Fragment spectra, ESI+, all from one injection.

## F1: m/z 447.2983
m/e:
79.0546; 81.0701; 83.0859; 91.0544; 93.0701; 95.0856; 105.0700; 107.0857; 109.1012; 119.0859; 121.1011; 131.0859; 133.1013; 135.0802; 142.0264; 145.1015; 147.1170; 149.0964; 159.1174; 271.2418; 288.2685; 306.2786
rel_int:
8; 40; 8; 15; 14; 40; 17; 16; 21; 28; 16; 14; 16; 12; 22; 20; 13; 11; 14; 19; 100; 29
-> By mass alone: 149.0964 C10H13O+, 147.1170 C11H15+, 135.0802 C9H11O+, 131.0859 C10H11+, 119.0859 C9H11+, 109.1012 C8H13+, 107.0857 C8H11+, 105.0700 C8H9+, 95.0856 C7H11+, 93.0701 C7H9+, 91.0544 C7H7+, 83.0859 C6H11+, 81.0701 C6H9+, 79.0546 C6H7+. Elutes at 9.4 min.

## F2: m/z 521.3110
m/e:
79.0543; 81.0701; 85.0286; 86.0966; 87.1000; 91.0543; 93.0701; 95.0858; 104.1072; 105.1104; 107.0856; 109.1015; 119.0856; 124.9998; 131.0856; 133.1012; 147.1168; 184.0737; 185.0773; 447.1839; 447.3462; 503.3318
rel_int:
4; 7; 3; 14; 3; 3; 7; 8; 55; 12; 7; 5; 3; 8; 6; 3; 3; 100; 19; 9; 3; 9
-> By mass alone: 131.0856 C10H11+, 109.1015 C8H13+, 107.0856 C8H11+, 104.1072 C5H14NO+, 95.0858 C7H11+, 93.0701 C7H9+, 86.0966 C5H12N+, 81.0701 C6H9+. Possible markers: 104.1072 (choline). Elutes at 10.1 min.

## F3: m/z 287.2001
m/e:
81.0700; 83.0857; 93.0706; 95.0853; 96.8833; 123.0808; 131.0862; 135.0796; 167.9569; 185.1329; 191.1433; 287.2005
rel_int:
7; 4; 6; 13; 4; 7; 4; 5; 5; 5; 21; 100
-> By mass alone: 131.0862 C10H11+, 123.0808 C8H11O+, 95.0853 C7H11+, 83.0857 C6H11+, 81.0700 C6H9+. Elutes at 10.9 min.

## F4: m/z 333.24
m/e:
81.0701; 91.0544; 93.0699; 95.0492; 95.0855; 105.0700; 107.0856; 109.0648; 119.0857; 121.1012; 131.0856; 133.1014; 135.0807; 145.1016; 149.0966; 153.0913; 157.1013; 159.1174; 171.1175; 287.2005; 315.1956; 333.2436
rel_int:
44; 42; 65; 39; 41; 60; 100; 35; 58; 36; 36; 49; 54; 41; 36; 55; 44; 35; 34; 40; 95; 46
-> By mass alone: 153.0913 C9H13O2+, 131.0856 C10H11+, 119.0857 C9H11+, 109.0648 C7H9O+, 107.0856 C8H11+, 105.0700 C8H9+, 95.0855 C7H11+, 95.0492 C6H7O+, 93.0699 C7H9+, 91.0544 C7H7+, 81.0701 C6H9+. Possible markers: 91.0544 (benzyl or tropylium). Elutes at 9.8 min.

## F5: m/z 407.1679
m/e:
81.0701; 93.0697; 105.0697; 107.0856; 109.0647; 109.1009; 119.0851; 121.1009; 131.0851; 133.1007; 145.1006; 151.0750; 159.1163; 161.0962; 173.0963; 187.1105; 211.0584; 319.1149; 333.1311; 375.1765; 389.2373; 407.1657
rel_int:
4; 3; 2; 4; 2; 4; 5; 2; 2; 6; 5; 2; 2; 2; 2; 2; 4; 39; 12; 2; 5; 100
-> By mass alone: 131.0851 C10H11+, 109.1009 C8H13+, 109.0647 C7H9O+, 107.0856 C8H11+, 105.0697 C8H9+, 93.0697 C7H9+, 81.0701 C6H9+. Elutes at 9.1 min.

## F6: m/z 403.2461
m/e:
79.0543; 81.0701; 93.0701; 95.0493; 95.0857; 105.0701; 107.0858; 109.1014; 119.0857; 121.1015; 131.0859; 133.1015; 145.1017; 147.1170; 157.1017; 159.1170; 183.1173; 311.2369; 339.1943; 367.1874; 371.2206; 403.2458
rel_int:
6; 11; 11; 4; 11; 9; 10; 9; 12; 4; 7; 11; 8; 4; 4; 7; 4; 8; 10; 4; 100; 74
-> By mass alone: 131.0859 C10H11+, 119.0857 C9H11+, 109.1014 C8H13+, 107.0858 C8H11+, 105.0701 C8H9+, 95.0857 C7H11+, 93.0701 C7H9+, 81.0701 C6H9+, 79.0543 C6H7+. Elutes at 10.3 min.

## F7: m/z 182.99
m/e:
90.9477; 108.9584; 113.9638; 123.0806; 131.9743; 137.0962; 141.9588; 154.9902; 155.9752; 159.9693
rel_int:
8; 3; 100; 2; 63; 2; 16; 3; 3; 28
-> Reads as inorganic or metal-containing ion. Estimated probability 0.80. Elutes at 14.3 min.

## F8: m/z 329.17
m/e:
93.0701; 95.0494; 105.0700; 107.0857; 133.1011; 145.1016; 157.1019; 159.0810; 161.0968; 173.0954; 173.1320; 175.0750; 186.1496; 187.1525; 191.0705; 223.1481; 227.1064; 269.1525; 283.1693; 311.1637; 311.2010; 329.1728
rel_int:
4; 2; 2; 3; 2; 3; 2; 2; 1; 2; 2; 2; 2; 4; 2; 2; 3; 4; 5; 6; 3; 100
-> By mass alone: 107.0857 C8H11+, 105.0700 C8H9+, 95.0494 C6H7O+, 93.0701 C7H9+. Elutes at 9.0 min.

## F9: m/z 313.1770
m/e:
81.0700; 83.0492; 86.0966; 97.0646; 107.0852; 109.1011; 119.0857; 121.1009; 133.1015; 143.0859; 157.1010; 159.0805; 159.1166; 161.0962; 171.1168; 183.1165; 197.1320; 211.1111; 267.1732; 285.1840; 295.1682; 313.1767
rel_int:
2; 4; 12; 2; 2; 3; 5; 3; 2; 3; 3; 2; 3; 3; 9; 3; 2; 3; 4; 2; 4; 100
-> By mass alone: 171.1168 C13H15+, 143.0859 C11H11+, 119.0857 C9H11+, 109.1011 C8H13+, 107.0852 C8H11+, 97.0646 C6H9O+, 86.0966 C5H12N+, 83.0492 C5H7O+, 81.0700 C6H9+. Possible markers: 86.0966 (leucine or isoleucine immonium). Elutes at 9.1 min.

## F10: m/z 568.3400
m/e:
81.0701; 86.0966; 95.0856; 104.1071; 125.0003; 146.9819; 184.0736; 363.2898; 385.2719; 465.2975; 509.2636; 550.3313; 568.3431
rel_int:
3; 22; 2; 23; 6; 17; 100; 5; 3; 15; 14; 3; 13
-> By mass alone: 104.1071 C5H14NO+, 86.0966 C5H12N+. Possible markers: 104.1071 (choline). Elutes at 10.1 min.

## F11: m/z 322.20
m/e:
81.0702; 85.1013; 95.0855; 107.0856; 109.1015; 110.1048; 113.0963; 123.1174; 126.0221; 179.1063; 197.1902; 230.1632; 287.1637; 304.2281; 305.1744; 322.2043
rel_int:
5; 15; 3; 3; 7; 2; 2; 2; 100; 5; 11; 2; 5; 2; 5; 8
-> By mass alone: 109.1015 C8H13+, 85.1013 C6H13+, 81.0702 C6H9+. Elutes at 9.2 min.

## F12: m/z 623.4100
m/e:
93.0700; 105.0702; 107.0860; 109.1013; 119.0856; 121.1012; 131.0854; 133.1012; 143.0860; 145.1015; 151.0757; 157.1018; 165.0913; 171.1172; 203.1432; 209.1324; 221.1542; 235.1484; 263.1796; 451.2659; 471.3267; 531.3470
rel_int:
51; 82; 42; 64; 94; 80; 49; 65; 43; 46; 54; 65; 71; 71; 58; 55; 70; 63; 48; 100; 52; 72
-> By mass alone: 171.1172 C13H15+, 165.0913 C10H13O2+, 151.0757 C9H11O2+, 143.0860 C11H11+, 131.0854 C10H11+, 119.0856 C9H11+, 109.1013 C8H13+, 107.0860 C8H11+, 105.0702 C8H9+, 93.0700 C7H9+. Elutes at 10.8 min.

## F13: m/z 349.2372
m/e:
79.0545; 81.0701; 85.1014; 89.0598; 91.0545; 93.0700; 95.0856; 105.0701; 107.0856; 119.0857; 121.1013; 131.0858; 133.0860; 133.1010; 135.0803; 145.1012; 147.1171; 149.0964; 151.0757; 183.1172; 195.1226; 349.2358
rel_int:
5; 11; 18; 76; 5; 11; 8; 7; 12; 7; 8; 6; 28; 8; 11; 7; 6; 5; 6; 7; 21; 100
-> By mass alone: 151.0757 C9H11O2+, 149.0964 C10H13O+, 147.1171 C11H15+, 135.0803 C9H11O+, 131.0858 C10H11+, 119.0857 C9H11+, 107.0856 C8H11+, 105.0701 C8H9+, 95.0856 C7H11+, 93.0700 C7H9+, 91.0545 C7H7+, 89.0598 C4H9O2+, 85.1014 C6H13+, 81.0701 C6H9+, 79.0545 C6H7+. Possible markers: 89.0598 (polyethylene glycol unit). Elutes at 10.6 min.

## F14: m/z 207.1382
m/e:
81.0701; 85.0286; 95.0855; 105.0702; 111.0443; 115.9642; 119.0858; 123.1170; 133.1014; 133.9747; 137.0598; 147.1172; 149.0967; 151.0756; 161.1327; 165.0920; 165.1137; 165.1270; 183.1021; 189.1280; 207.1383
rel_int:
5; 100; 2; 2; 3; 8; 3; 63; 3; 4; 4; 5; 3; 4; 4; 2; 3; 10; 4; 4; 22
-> By mass alone: 123.1170 C9H15+, 85.0286 C4H5O2+. Elutes at 9.8 min.

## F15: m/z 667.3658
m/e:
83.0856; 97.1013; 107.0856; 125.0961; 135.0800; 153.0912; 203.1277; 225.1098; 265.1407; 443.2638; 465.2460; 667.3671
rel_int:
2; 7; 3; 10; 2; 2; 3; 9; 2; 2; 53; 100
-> By mass alone: 125.0961 C8H13O+, 107.0856 C8H11+, 97.1013 C7H13+. Elutes at 10.9 min.

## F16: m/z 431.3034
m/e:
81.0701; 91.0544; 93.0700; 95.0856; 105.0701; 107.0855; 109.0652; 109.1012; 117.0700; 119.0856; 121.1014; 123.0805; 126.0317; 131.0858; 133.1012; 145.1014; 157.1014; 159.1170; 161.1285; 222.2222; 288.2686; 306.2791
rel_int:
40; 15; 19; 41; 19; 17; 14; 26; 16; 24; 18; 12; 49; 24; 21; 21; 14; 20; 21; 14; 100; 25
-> By mass alone: 161.1285 C7H17N2O2+, 131.0858 C10H11+, 123.0805 C8H11O+, 119.0856 C9H11+, 117.0700 C9H9+, 109.1012 C8H13+, 109.0652 C7H9O+, 107.0855 C8H11+, 105.0701 C8H9+, 95.0856 C7H11+, 93.0700 C7H9+, 91.0544 C7H7+, 81.0701 C6H9+. Elutes at 9.4 min.

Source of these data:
Source given for the study: environmental samples
Instrument: Q Exactive
Preparation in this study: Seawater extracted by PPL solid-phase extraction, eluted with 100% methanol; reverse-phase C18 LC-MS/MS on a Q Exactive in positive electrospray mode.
Material: seawater dissolved organic matter
Method: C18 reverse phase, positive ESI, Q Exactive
Latitude and longitude as deposited: 34.85 N, 121.43 W
Extract: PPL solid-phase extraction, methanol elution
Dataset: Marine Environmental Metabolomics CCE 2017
